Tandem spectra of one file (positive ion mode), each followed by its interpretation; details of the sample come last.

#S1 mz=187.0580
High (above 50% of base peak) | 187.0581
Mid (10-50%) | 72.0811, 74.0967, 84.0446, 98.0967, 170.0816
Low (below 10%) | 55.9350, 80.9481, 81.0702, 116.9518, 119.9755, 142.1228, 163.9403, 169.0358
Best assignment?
Fragments with one fitting formula: 84.0446 C4H6NO+. Often a marker: 84.0446 (glutamate or glutamine fragment); isomers are possible. Elutes at 0.4 min.

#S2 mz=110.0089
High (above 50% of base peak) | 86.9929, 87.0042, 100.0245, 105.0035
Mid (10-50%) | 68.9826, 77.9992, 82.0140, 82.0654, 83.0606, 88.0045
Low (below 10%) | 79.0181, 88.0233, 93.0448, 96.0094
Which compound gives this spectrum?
Probably not a sample metabolite as such: magnesium adduct ion, MgC3H4NO2+. Elutes at 0.4 min.

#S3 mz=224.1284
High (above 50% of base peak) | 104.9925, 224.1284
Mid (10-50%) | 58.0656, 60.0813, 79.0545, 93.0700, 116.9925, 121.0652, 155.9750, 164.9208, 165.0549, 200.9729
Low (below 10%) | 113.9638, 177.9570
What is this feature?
Ion formula probably C12H18NO3+. Elutes at 0.4 min.

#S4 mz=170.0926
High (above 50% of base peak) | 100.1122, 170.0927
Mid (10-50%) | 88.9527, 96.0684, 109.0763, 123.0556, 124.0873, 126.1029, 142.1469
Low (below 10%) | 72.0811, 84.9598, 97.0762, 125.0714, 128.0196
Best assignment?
Ion formula C7H12N3O2+; adduct and structure open. Elutes at 0.4 min.

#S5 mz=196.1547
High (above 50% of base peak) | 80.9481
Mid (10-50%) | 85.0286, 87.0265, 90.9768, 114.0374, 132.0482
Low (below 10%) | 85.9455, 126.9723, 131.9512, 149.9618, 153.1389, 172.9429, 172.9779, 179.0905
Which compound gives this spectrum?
Fragments with one fitting formula: 153.1389 C9H17N2+. Elutes at 0.4 min.

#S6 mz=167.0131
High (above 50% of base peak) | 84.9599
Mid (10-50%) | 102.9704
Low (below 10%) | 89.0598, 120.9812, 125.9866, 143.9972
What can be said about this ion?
Likely inorganic or metal-containing ion. Elutes at 0.4 min.

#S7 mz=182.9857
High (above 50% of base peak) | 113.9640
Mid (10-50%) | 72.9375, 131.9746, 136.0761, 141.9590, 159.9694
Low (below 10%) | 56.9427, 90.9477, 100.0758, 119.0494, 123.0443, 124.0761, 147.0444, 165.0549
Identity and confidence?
Probably not a sample metabolite as such: iron adduct ion, FeC5H7N2O2+. Elutes at 0.5 min.

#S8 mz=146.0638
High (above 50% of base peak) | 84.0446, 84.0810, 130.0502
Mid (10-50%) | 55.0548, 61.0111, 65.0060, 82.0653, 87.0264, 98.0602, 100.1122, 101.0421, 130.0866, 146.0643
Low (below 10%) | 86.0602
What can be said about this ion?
Ion formula probably C6H12NOS+. Elutes at 0.5 min.
Fragment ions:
146.0643 C6H12NOS+ precursor
101.0421 C5H9S+ loss of CH3NO
98.0602 C5H8NO+ loss of CH4S
87.0264 C4H7S+ loss of C2H5NO
86.0602 C4H8NO+ loss of C2H4S
84.0810 C5H10N+ loss of CH2OS
84.0446 C4H6NO+ loss of C2H6S
82.0653 C5H8N+ loss of CH4OS
65.0060 CH5OS+ loss of C5H7N
61.0111 C2H5S+ loss of C4H7NO
55.0548 C4H7+ loss of C2H5NOS
Ranked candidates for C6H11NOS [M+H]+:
5-methylsulfinylpentyl nitrile, C[S+]([O-])CCCCC#N 13%
not listed 87%

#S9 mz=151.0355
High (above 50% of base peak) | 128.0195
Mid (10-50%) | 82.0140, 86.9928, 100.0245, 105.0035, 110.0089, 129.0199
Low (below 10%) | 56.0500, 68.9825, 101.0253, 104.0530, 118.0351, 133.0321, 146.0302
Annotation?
Probably not a sample metabolite as such: magnesium adduct ion, MgC5H7N2O2+. Elutes at 0.5 min.

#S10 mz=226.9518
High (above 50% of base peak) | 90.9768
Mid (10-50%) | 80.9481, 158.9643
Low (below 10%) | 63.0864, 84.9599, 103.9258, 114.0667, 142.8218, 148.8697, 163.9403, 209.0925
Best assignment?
Probably not a sample metabolite as such: salt cluster ion, C3H3O6Na4+. Elutes at 0.5 min.

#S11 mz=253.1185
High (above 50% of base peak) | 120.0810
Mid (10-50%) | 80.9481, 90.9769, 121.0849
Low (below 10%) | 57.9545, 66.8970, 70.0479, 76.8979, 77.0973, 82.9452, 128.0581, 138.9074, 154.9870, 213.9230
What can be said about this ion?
Likely H-Phe-Ser-OH, NC(Cc1ccccc1)C(=O)NC(CO)C(=O)O or a close isomer (C12H16N2O4, [M+H]+). Likely class: Carboxylic acids and derivatives. Elutes at 0.5 min.
Fragment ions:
120.0810 C8H10N+ loss of C4H7NO4
Ranked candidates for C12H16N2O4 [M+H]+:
H-Phe-Ser-OH, NC(Cc1ccccc1)C(=O)NC(CO)C(=O)O 72%
not listed 28%

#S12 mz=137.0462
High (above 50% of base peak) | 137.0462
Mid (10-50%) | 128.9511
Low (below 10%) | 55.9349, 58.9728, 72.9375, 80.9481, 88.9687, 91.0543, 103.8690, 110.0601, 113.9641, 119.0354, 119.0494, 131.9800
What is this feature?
Ion formula C5H5N4O+; adduct and structure open. This scan alone may not settle the call. Elutes at 0.5 min.

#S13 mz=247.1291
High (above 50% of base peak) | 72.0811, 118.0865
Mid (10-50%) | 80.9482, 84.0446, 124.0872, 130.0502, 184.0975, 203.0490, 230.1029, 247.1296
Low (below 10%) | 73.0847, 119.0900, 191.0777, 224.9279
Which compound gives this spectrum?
Tentatively gamma-glutamylvaline, CC(C)C(NC(=O)CCC(N)C(=O)O)C(=O)O (C10H18N2O5, [M+H]+). Likely class: Carboxylic acids and derivatives. Elutes at 0.5 min.
Fragment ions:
247.1296 C10H19N2O5+ precursor
230.1029 C10H16NO5+ loss of NH3
184.0975 C9H14NO3+ loss of CH5NO2
130.0502 C5H8NO3+ loss of C5H11NO2
118.0865 C5H12NO2+ loss of C5H7NO3
84.0446 C4H6NO+ loss of C6H13NO4
72.0811 C4H10N+ loss of C6H9NO5
Ranked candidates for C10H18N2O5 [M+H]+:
gamma-glutamylvaline, CC(C)C(NC(=O)CCC(N)C(=O)O)C(=O)O 69%
2-amino-5-[[(1S)-1-carboxybutyl]amino]-5-oxopentanoic acid, CCCC(NC(=O)CCC(N)C(=O)O)C(=O)O 4%
not listed 27%

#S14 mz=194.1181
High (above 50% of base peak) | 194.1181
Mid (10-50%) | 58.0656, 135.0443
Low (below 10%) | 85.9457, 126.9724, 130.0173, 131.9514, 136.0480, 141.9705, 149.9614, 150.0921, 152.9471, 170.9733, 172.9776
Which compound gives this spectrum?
Ion formula probably C11H16NO2+. Elutes at 0.5 min.
Fragment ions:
194.1181 C11H16NO2+ precursor
150.0921 C9H12NO+ loss of C2H4O
135.0443 C8H7O2+ loss of C3H9N
58.0656 C3H8N+ loss of C8H8O2
Ranked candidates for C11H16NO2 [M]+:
(3-carboxyphenyl)methyl-trimethylazanium, C[N+](C)(C)Cc1cccc(C(=O)O)c1 39%
(4-carboxyphenyl)methyl-trimethylazanium, C[N+](C)(C)Cc1ccc(C(=O)O)cc1 5%
not listed 56%

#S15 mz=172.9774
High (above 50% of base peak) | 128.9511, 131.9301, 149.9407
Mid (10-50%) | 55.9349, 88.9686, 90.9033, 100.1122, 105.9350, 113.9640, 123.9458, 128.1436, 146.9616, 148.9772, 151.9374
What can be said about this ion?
Likely inorganic or metal-containing ion. Elutes at 0.5 min.

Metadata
Sample origin: Homo sapiens
Mass spectrometer: Q Exactive
This injection: material: serum
Data set: U19 T1000 Serum Untargeted Metabolomics
